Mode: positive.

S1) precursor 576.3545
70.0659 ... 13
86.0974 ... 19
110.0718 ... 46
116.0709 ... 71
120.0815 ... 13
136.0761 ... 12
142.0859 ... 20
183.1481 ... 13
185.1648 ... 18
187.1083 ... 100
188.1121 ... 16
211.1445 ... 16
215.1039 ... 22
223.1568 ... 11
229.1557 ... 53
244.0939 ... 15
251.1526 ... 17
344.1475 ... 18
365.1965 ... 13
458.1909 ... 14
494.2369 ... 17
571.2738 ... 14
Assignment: Small ions: 116.0709 C5H10NO2+, 86.0974 C5H12N+, 70.0659 C4H8N+. Often a marker: 86.0974 (leucine or isoleucine immonium); isomers are possible. Observed at 3.9 min.

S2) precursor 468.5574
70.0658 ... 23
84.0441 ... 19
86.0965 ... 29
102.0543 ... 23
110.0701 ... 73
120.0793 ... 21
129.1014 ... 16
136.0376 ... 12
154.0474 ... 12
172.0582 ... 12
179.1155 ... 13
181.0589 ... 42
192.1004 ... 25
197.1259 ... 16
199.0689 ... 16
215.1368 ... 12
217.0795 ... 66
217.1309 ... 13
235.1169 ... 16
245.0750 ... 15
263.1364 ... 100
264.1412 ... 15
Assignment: Small ions: 102.0543 C4H8NO2+, 86.0965 C5H12N+, 70.0658 C4H8N+. Often a marker: 86.0965 (leucine or isoleucine immonium), 70.0658 (proline immonium); isomers are possible. Observed at 3.3 min.

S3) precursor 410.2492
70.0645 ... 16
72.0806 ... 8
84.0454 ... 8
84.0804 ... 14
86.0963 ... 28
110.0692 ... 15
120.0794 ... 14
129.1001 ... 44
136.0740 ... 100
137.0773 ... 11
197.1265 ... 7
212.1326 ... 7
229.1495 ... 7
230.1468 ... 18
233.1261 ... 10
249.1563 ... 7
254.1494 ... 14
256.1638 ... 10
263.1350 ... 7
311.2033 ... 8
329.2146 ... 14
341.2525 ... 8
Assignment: Small ions: 86.0963 C5H12N+, 84.0804 C5H10N+, 84.0454 C4H6NO+, 72.0806 C4H10N+, 70.0645 C4H8N+. Often a marker: 86.0963 (leucine or isoleucine immonium), 70.0645 (proline immonium); isomers are possible. Observed at 3.3 min.

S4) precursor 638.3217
70.0666 ... 11 C4H8N+
120.0813 ... 28
166.0865 ... 15 C9H12NO2+
199.1085 ... 34 C9H15N2O3+
201.1245 ... 15 C9H17N2O3+
217.1342 ... 38 C13H17N2O+
227.1035 ... 100 C10H15N2O4+
228.1064 ... 11
229.1191 ... 12 C10H17N2O4+
229.1558 ... 17 C11H21N2O3+
245.1294 ... 48 C14H17N2O2+
246.1333 ... 9
265.1557 ... 12 C14H21N2O3+
326.1726 ... 41
374.1719 ... 70 C19H24N3O5+
375.1751 ... 19
445.2477 ... 22
473.2416 ... 28
491.2509 ... 31
492.2572 ... 10
534.2207 ... 9 C29H32N3O7+ (C4H12N2O lost)
638.3218 ... 43 precursor
Assignment: Ion C33H44N5O8+, likely [M+H]+ of C33H43N5O8; structure open. A better scan would help confirm this. Observed at 3.8 min.
Possible structures for C33H43N5O8 [M+H]+ (probability): CC(C)C(NC(=O)C(CCC(=O)O)NC(=O)C1CCCN1C(=O)C(N)Cc1ccccc1)C(=O)NC(Cc1ccccc1)C(=O)O (in silico) (18%); not listed (82%)

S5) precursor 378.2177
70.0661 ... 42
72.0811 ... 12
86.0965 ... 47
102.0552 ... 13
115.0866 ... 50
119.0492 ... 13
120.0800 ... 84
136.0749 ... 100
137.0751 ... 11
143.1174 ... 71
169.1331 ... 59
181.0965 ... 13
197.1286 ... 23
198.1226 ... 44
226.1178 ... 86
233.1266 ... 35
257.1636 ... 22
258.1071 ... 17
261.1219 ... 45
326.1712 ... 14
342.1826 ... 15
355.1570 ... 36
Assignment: Small ions: 115.0866 C5H11N2O+, 102.0552 C4H8NO2+, 86.0965 C5H12N+, 72.0811 C4H10N+, 70.0661 C4H8N+. Often a marker: 86.0965 (leucine or isoleucine immonium), 70.0661 (proline immonium); isomers are possible. Observed at 3.5 min.

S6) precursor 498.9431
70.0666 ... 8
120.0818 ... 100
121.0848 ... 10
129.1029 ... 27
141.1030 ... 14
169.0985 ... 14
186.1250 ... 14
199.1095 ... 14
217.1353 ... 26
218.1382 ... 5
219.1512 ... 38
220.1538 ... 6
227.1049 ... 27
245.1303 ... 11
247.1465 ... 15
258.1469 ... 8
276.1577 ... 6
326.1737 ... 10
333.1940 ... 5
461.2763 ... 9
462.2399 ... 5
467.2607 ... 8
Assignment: Small ions: 70.0666 C4H8N+. Observed at 3.8 min.

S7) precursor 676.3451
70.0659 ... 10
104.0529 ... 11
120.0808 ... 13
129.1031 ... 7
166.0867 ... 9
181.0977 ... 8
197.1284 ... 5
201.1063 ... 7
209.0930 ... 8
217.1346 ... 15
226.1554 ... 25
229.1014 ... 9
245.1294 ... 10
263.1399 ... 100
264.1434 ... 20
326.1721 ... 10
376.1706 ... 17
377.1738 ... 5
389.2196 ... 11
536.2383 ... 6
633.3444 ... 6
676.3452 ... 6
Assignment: Small ions: 70.0659 C4H8N+. Observed at 3.9 min.

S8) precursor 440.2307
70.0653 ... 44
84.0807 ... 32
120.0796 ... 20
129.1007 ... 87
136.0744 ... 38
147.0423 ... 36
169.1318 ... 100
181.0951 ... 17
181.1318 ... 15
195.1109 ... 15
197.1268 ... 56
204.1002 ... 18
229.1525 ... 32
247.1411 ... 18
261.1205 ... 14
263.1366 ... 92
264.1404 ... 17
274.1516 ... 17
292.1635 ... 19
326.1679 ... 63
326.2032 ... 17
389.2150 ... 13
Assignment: Small ions: 84.0807 C5H10N+, 70.0653 C4H8N+. Often a marker: 84.0807 (lysine or pipecolate immonium), 70.0653 (proline immonium); isomers are possible. Observed at 3.3 min.

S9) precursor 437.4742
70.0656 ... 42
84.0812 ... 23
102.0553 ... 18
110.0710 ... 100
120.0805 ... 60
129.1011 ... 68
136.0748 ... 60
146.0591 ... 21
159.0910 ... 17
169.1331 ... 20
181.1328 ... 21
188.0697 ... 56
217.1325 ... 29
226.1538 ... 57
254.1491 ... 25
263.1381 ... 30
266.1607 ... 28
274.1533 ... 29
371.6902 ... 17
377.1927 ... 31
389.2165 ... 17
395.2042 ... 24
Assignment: Small ions: 102.0553 C4H8NO2+, 84.0812 C5H10N+, 70.0656 C4H8N+. Often a marker: 84.0812 (lysine or pipecolate immonium), 70.0656 (proline immonium); isomers are possible. Observed at 3.5 min.

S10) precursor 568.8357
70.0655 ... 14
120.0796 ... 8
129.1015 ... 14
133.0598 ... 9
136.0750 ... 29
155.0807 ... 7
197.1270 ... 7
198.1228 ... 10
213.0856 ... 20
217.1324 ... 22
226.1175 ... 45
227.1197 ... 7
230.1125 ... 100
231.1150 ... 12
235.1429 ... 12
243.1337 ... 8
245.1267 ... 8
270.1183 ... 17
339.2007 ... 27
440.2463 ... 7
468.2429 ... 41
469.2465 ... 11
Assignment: Small ions: 70.0655 C4H8N+. Observed at 3.4 min.

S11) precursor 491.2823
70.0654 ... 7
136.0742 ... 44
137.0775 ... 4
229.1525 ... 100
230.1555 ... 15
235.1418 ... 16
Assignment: Tentative composition C25H39N4O6+. Observed at 3.2 min.

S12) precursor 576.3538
70.0664 ... 17 C4H8N+
86.0969 ... 39 C5H12N+
155.0818 ... 27 C7H11N2O2+
183.1502 ... 43 C10H19N2O+
211.1443 ... 16 C11H19N2O2+
231.1712 ... 37 C11H23N2O3+
342.2057 ... 45
342.7073 ... 20
356.2018 ... 15
356.7037 ... 10
390.7327 ... 57
391.2323 ... 29
404.7296 ... 100
405.2306 ... 53
405.7318 ... 13
410.2524 ... 24
447.2745 ... 27
447.7738 ... 14
461.2712 ... 13
461.7737 ... 10
467.2730 ... 22
564.3303 ... 15
Assignment: Tentative composition C28H46N7O6+. This spectrum alone may not be enough to confirm it. Observed at 4.1 min.

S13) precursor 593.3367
343.1674 ... 92
344.1745 ... 100 C22H22N3O+
345.1779 ... 22
462.2702 ... 4
468.2518 ... 22
469.2582 ... 18 C28H37O6+ (C5H8N4 lost)
470.2626 ... 5
591.3210 ... 7
593.3370 ... 36 precursor
Assignment: Ion C33H45N4O6+, likely [M+H]+ of C33H44N4O6; structure open. Likely class: Tetrapyrroles and derivatives. Observed at 4.1 min.
Possible structures for C33H44N4O6 [M+H]+ (probability): CCC1=C(C)C(=O)NC1CC1=NC(=Cc2[nH]c(CC3NC(=O)C(CC)C3C)c(C)c2CCC(=O)O)C(CCC(=O)O)=C1C (in silico) (12%); CCC=C(C)C(Cc1[nH]c(C=C2N=C(CC3NC(=O)C(C)=C3CC)C(C)=C2CCC(=O)O)c(CCC(=O)O)c1C)NC=O (4%); not listed (84%)

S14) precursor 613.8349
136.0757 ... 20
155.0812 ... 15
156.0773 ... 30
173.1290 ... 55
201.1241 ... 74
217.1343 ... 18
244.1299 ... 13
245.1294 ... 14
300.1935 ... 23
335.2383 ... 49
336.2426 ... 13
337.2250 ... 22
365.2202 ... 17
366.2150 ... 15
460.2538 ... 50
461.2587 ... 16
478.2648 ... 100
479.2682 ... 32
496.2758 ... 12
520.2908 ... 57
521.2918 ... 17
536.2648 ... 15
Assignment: Not annotated. Observed at 3.8 min.

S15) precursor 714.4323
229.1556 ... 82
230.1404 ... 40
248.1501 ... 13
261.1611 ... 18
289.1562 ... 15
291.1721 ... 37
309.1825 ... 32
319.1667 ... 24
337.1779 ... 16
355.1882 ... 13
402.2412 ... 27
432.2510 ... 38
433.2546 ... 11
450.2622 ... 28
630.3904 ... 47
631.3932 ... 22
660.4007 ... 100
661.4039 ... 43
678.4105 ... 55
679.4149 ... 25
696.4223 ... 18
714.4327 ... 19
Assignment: Losses from the precursor: H2O to 696.4223, 2 H2O to 678.4105, 3 H2O to 660.4007. Observed at 3.9 min.

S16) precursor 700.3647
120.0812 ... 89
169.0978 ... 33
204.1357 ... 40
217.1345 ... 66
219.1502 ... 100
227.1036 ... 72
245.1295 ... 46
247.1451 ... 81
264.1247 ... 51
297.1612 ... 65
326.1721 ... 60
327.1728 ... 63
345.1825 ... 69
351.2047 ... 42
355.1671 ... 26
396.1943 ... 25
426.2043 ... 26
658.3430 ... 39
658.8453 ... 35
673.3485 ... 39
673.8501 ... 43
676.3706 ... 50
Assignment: Losses from the precursor: HCN to 673.3485. Observed at 4.0 min.

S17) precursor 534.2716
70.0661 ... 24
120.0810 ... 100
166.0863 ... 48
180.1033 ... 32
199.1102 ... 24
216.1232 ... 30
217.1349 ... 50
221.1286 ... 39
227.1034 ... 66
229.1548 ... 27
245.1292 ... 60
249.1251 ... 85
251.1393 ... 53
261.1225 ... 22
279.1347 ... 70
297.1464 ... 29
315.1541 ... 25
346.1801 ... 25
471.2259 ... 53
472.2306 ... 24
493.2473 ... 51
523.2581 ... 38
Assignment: Small ions: 70.0661 C4H8N+. Often a marker: 70.0661 (proline immonium); isomers are possible. Observed at 4.1 min.

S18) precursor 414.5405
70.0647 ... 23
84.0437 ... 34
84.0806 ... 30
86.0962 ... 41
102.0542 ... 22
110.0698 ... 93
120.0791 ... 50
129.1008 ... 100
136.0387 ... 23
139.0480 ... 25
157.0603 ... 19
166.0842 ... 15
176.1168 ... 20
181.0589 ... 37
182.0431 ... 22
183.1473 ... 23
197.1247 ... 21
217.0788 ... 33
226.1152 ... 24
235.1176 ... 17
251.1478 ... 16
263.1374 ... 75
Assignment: Small ions: 102.0542 C4H8NO2+, 86.0962 C5H12N+, 84.0806 C5H10N+, 70.0647 C4H8N+. Often a marker: 86.0962 (leucine or isoleucine immonium), 84.0806 (lysine or pipecolate immonium), 70.0647 (proline immonium); isomers are possible. Observed at 3.3 min.

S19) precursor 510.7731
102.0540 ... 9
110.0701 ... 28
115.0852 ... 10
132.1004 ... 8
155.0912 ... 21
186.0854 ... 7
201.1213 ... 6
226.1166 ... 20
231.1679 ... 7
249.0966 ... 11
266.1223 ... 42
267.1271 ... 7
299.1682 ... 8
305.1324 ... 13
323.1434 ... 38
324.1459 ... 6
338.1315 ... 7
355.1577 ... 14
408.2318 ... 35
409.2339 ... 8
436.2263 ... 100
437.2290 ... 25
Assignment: Small ions: 102.0540 C4H8NO2+. Observed at 3.2 min.

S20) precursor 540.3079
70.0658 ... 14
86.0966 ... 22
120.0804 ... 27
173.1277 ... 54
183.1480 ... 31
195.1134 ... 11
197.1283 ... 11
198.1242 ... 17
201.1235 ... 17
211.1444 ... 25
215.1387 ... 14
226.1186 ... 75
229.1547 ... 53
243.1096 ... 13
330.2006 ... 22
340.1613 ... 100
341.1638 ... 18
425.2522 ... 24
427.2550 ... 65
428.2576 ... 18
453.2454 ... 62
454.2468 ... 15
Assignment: Small ions: 86.0966 C5H12N+, 70.0658 C4H8N+. Often a marker: 86.0966 (leucine or isoleucine immonium); isomers are possible. Observed at 3.6 min.

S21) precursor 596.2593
126.0220 ... 14 C2H8NO3S+
159.1173 ... 4 C12H15+
199.1486 ... 6 C15H19+
208.0646 ... 13 C7H14NO4S+
209.1329 ... 5 C16H17+
213.1643 ... 5 C16H21+
227.1438 ... 12 C16H19O+
227.1792 ... 5 C17H23+
319.2437 ... 15
320.2466 ... 5
337.2542 ... 49
338.2578 ... 15
462.2696 ... 100
463.2722 ... 35
464.2692 ... 8
480.2799 ... 7
Assignment: [M+H]+ of C26H45NO10S2; a weak lead is 3-Sulfocholyltaurine, CC(CCC(=O)NCCS(=O)(=O)O)C1CCC2C3C(O)CC4CC(OS(=O)(=O)O)CCC4(C)C3CC(O)C12C or something close to it. Observed at 4.0 min.
Possible structures for C26H45NO10S2 [M+H]+ (probability): 3-Sulfocholyltaurine, CC(CCC(=O)NCCS(=O)(=O)O)C1CCC2C3C(O)CC4CC(OS(=O)(=O)O)CCC4(C)C3CC(O)C12C (40%); CC(CCC(=O)NCCS(=O)(=O)O)C1CCC2C3C(OS(=O)(=O)O)CC4CC(O)CCC4(C)C3CC(O)C12C (13%); CC(CCC(=O)NCCS(=O)(=O)O)C1CCC2C3C(OS(=O)(=O)O)C(O)C4CC(O)CCC4(C)C3CCC12C (6%); not listed (41%)

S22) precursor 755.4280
166.0852 ... 17
169.1326 ... 14
197.1274 ... 19
226.1177 ... 36
233.1271 ... 21
261.1223 ... 34
262.1255 ... 18 C7H16N7O4+
263.1377 ... 53
264.1411 ... 27
326.1701 ... 34
327.1727 ... 25
355.1596 ... 44
360.1917 ... 17
361.1940 ... 15
454.2286 ... 27
489.2323 ... 43
490.2357 ... 62
585.3225 ... 52
586.3253 ... 17
624.3337 ... 14
752.3674 ... 100
753.3704 ... 31
Assignment: Ion C34H59N8O11+, likely [M+H]+ of C34H58N8O11; structure open. A better scan would help confirm this. Observed at 3.5 min.

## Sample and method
Source: Mus musculus
Instrument: impact
Method: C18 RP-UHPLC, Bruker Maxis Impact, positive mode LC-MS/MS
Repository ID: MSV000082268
